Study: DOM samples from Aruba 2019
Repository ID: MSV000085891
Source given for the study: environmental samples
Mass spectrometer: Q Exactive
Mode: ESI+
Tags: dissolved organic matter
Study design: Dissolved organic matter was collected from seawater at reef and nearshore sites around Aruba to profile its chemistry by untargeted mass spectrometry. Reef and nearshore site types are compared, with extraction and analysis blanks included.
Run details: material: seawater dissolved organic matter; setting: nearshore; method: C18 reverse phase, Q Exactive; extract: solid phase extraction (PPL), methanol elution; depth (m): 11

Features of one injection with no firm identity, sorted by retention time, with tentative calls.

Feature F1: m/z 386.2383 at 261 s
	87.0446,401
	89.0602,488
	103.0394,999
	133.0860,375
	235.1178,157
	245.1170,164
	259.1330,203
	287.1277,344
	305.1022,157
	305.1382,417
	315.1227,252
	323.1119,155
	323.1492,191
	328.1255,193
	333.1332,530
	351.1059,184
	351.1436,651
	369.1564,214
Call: Likely formula C16H32O9 ([M+NH4]+, ion C16H36NO9+). Much of the strong signal is not assigned to this ion.

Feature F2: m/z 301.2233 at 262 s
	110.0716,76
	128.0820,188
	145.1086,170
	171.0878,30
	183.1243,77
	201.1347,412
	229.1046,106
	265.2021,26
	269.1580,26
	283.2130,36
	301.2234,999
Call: Ion formula probably C14H29N4O3+.
Peak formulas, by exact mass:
- 110.0716: C5H8N3+
- 128.0820: C5H10N3O+
- 145.1086: C5H13N4O+
- 171.0878: C6H11N4O2+
- 183.1243: C8H15N4O+
- 201.1347: C8H17N4O2+
- 265.2021: C14H25N4O+ (loss of 2 H2O)
- 283.2130: C14H27N4O2+ (loss of H2O)
- 301.2234: C14H29N4O3+ (precursor)

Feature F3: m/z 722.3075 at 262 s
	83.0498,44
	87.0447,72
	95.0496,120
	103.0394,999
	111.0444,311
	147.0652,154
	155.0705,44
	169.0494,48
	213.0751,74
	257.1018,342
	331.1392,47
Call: By mass alone: 147.0652 C6H11O4+, 111.0444 C6H7O2+, 103.0394 C4H7O3+, 95.0496 C6H7O+, 87.0447 C4H7O2+. No formula scored well. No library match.

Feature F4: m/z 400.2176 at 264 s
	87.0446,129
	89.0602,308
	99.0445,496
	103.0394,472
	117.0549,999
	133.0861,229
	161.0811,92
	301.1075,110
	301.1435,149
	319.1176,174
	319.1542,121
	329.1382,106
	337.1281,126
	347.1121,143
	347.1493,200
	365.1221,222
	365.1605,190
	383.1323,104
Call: Likely formula C16H30O10 ([M+NH4]+, ion C16H34NO10+). Likely class: Carboxylic acids and derivatives.
Possible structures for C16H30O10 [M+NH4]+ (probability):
- COC(=O)COCCOCCOCCOCCOCCOCC(=O)OC (6%)
- O=C(O)CCOCCOCCOCCOCCOCCOCCC(=O)O (6%)
- not listed (88%)
Peak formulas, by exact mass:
- 87.0446: C4H7O2+
- 89.0602: C4H9O2+
- 99.0445: C5H7O2+
- 103.0394: C4H7O3+
- 117.0549: C5H9O3+
- 133.0861: C6H13O3+
- 161.0811: C7H13O4+

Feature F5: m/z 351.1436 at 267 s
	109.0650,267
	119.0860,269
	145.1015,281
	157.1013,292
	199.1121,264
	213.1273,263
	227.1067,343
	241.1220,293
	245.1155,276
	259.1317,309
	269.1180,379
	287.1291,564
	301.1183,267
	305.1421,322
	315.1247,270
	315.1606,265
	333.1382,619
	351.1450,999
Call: Ion formula C18H23O7+; adduct and structure open.
Peak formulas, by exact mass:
- 109.0650: C7H9O+
- 119.0860: C9H11+
- 145.1015: C11H13+
- 157.1013: C12H13+
- 199.1121: C14H15O+
- 213.1273: C15H17O+
- 227.1067: C15H15O2+
- 241.1220: C16H17O2+
- 269.1180: C17H17O3+ (loss of CH6O4)
- 287.1291: C17H19O4+ (loss of CH2O2 + H2O)
- 351.1450: C18H23O7+ (precursor)

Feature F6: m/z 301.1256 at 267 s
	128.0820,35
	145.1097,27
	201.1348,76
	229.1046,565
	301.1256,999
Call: By mass alone: 128.0820 C5H10N3O+. Tentative formulas, best first: C18H21O2S+, score 0.19; C12H22NaO7+, score 0.10. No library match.

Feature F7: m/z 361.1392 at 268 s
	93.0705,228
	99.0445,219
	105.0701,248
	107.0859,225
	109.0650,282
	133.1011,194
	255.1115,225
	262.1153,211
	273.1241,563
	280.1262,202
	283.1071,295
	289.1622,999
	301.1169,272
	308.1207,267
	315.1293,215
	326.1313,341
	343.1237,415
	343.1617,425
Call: Likely formula C18H20N2O6 ([M+H]+, ion C18H21N2O6+). A better scan would help confirm this.
Possible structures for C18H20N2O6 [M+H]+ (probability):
- CC1=C(CCC(=O)O)C(=Cc2[nH]c(C=O)c(C)c2CCC(=O)O)NC1=O (in silico) (8%)
- Cc1c(-c2[nH]c(C=O)c(CCC(=O)O)c2C)[nH]c(C=O)c1CCC(=O)O (in silico) (3%)
- Cc1c(C=O)[nH]c(-c2[nH]c(C=O)c(C)c2CCC(=O)O)c1CCC(=O)O (in silico) (3%)
- not listed (86%)
Peak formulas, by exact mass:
- 93.0705: C7H9+
- 99.0445: C5H7O2+
- 105.0701: C8H9+
- 107.0859: C8H11+
- 109.0650: C7H9O+
- 133.1011: C10H13+
- 255.1115: C12H17NO5+•
- 273.1241: C15H17N2O3+ (loss of C3H4O3)
- 283.1071: C16H15N2O3+ (loss of C2H6O3)

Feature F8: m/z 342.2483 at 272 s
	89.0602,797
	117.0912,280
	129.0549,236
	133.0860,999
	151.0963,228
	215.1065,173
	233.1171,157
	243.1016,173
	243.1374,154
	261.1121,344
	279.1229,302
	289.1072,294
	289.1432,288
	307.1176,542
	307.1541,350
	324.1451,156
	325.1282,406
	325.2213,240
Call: Likely formula C15H32O7 ([M+NH4]+, ion C15H36NO7+). Much of the strong signal is not assigned to this ion.

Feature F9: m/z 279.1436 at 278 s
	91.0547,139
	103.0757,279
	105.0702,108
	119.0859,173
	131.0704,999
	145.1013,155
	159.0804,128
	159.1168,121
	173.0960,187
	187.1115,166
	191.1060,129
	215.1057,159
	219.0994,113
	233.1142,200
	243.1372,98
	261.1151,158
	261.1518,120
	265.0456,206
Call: Ion formula probably C12H23O7+. This ion alone may not settle the call.
Peak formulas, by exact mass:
- 91.0547: C7H7+
- 103.0757: C5H11O2+
- 105.0702: C8H9+
- 119.0859: C9H11+
- 131.0704: C6H11O3+
- 145.1013: C11H13+
- 159.0804: C11H11O+

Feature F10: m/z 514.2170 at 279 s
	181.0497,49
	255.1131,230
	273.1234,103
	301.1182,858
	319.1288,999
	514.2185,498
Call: Tentative formulas, best first: C26H32N3O8+, score 0.09. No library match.

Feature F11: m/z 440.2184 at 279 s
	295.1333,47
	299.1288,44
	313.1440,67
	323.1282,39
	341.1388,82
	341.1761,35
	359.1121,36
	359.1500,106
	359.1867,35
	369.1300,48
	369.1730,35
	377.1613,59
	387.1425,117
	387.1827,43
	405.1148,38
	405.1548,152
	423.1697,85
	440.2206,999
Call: No formula scored well. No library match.

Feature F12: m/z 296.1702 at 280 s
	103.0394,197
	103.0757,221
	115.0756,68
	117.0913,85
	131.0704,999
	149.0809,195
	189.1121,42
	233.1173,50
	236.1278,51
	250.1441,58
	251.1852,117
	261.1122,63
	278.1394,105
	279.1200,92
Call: Ion formula probably C12H26NO7+.
Peak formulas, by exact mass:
- 103.0394: C4H7O3+
- 103.0757: C5H11O2+
- 115.0756: C6H11O2+
- 117.0913: C6H13O2+
- 131.0704: C6H11O3+
- 149.0809: C6H13O4+
- 189.1121: C9H17O4+

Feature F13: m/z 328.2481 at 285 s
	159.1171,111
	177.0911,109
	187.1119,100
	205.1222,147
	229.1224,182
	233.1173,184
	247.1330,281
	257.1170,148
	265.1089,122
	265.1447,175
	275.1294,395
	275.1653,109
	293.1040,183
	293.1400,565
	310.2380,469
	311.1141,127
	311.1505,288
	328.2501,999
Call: Ion formula probably C18H34NO4+. Much of the strong signal is not assigned to this ion.

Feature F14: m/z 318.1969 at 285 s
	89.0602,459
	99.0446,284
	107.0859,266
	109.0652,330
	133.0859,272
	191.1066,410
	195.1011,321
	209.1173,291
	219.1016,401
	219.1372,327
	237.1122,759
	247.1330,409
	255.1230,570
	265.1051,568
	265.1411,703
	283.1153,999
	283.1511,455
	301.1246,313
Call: By mass alone: 109.0652 C7H9O+, 107.0859 C8H11+, 99.0446 C5H7O2+, 89.0602 C4H9O2+. Commonly read as 89.0602 (polyethylene glycol unit), though other structures fit. No formula scored well. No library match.

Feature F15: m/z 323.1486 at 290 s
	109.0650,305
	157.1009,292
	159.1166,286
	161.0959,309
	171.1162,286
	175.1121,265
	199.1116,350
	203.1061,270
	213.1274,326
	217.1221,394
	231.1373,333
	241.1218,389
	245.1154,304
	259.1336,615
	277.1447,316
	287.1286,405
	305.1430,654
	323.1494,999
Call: Ion formula C17H23O6+; adduct and structure open.
Peak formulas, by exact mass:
- 109.0650: C7H9O+
- 157.1009: C12H13+
- 159.1166: C12H15+
- 161.0959: C11H13O+
- 171.1162: C13H15+
- 175.1121: C12H15O+
- 199.1116: C14H15O+
- 203.1061: C13H15O2+
- 213.1274: C15H17O+
- 217.1221: C14H17O2+
- 231.1373: C15H19O2+ (loss of C2H4O4)
- 241.1218: C16H17O2+ (loss of CH6O4)
- 259.1336: C16H19O3+ (loss of CH2O2 + H2O)
- 277.1447: C16H21O4+ (loss of CH2O2)
- 287.1286: C17H19O4+ (loss of 2 H2O)
- 323.1494: C17H23O6+ (precursor)

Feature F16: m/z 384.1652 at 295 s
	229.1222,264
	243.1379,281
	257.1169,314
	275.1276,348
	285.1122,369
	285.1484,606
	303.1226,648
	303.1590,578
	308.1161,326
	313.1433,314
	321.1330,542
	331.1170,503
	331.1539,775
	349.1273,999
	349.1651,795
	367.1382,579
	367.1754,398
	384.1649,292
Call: Likely formula C18H22O8 ([M+NH4]+, ion C18H26NO8+).
Peak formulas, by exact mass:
- 229.1222: C15H17O2+
- 243.1379: C16H19O2+
- 257.1169: C16H17O3+
- 275.1276: C16H19O4+
- 285.1122: C17H17O4+ (loss of CH9NO4)
- 303.1226: C17H19O5+ (loss of CH7NO3)
- 321.1330: C17H21O6+ (loss of CH5NO2)
- 367.1382: C18H23O8+ (loss of NH3)
- 384.1649: C18H26NO8+ (precursor)

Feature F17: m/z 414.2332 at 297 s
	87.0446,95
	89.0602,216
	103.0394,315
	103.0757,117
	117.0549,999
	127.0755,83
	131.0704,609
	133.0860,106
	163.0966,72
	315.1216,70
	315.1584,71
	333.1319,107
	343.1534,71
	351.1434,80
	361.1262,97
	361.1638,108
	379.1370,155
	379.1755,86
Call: Likely formula C17H32O10 ([M+NH4]+, ion C17H36NO10+).
Possible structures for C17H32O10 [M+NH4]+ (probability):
- CCOC(=O)COCCOCCOCCOCCOCCOCC(=O)OC (in silico) (16%)
- COC(=O)CCOCCOCCOCCOCCOCCOCCC(=O)O (3%)
- not listed (81%)
Peak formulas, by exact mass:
- 87.0446: C4H7O2+
- 89.0602: C4H9O2+
- 103.0394: C4H7O3+
- 103.0757: C5H11O2+
- 117.0549: C5H9O3+
- 127.0755: C7H11O2+
- 131.0704: C6H11O3+
- 133.0860: C6H13O3+
- 163.0966: C7H15O4+

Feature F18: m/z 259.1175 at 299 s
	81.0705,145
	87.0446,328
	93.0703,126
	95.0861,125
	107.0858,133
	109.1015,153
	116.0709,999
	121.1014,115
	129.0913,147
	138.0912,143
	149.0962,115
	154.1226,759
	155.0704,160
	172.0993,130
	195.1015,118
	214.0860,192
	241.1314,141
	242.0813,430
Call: Ion formula probably C12H19O6+. This ion alone may not settle the call. Much of the strong signal is not assigned to this ion.

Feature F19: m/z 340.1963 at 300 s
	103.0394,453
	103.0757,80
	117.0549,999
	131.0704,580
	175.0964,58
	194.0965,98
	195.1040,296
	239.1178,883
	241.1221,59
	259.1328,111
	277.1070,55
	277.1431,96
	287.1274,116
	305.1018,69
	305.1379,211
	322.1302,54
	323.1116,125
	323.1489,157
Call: Likely formula C14H26O8 ([M+NH4]+, ion C14H30NO8+).
Possible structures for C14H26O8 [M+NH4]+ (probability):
- COC(=O)CCOCCOCCOCCOCCC(=O)OC (17%)
- CCOC(=O)COCCOCCOCCOCC(=O)OCC (14%)
- COC(=O)CCOCCOCCOCCOCCOC(C)=O (4%)
- not listed (65%)
Peak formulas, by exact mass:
- 103.0394: C4H7O3+
- 103.0757: C5H11O2+
- 117.0549: C5H9O3+
- 131.0704: C6H11O3+
- 175.0964: C8H15O4+

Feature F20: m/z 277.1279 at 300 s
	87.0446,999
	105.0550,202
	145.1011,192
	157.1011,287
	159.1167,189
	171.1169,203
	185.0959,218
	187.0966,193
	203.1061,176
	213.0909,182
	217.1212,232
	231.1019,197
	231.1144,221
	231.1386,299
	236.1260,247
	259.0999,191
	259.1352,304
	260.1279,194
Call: Ion formula probably C12H21O7+.

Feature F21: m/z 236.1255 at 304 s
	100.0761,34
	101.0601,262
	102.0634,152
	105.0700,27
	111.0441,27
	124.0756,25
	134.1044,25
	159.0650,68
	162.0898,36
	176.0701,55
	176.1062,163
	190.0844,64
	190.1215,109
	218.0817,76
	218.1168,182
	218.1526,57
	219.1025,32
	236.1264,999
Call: Ion formula probably C11H19NNaO3+.

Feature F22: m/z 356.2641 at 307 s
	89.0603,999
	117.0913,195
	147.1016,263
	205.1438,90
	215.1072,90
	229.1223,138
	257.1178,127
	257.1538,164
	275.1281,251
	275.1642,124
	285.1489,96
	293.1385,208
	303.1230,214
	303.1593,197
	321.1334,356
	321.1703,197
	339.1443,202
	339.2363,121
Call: Likely formula C16H34O7 ([M+NH4]+, ion C16H38NO7+). Much of the strong signal is not assigned to this ion.

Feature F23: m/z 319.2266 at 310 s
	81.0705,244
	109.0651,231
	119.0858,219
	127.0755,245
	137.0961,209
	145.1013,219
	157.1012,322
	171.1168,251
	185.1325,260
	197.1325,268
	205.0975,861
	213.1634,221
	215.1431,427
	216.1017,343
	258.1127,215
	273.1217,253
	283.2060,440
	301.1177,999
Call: Likely formula C20H30O3 ([M+H]+, ion C20H31O3+).
Peak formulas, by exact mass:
- 81.0705: C6H9+
- 109.0651: C7H9O+
- 119.0858: C9H11+
- 127.0755: C7H11O2+
- 137.0961: C9H13O+
- 145.1013: C11H13+
- 157.1012: C12H13+
- 171.1168: C13H15+
- 185.1325: C14H17+
- 213.1634: C16H21+
- 215.1431: C15H19O+
- 283.2060: C20H27O+ (loss of 2 H2O)

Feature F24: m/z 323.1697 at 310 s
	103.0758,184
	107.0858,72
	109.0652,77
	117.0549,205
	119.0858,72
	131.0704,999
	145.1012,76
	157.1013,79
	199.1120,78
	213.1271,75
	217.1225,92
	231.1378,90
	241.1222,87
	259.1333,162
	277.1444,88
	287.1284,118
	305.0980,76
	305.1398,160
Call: Ion formula probably C14H27O8+.
Peak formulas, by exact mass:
- 103.0758: C5H11O2+
- 107.0858: C8H11+
- 109.0652: C7H9O+
- 117.0549: C5H9O3+
- 119.0858: C9H11+
- 131.0704: C6H11O3+
- 145.1012: C11H13+
- 157.1013: C12H13+

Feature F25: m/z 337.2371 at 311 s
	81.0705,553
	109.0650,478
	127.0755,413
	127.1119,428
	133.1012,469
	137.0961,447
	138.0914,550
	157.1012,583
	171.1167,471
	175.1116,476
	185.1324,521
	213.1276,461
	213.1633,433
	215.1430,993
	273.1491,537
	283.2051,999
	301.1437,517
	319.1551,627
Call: Likely formula C20H32O4 ([M+H]+, ion C20H33O4+).
Peak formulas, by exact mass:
- 81.0705: C6H9+
- 109.0650: C7H9O+
- 127.0755: C7H11O2+
- 127.1119: C8H15O+
- 133.1012: C10H13+
- 137.0961: C9H13O+
- 157.1012: C12H13+
- 171.1167: C13H15+
- 175.1116: C12H15O+
- 185.1324: C14H17+
- 283.2051: C20H27O+ (loss of 3 H2O)
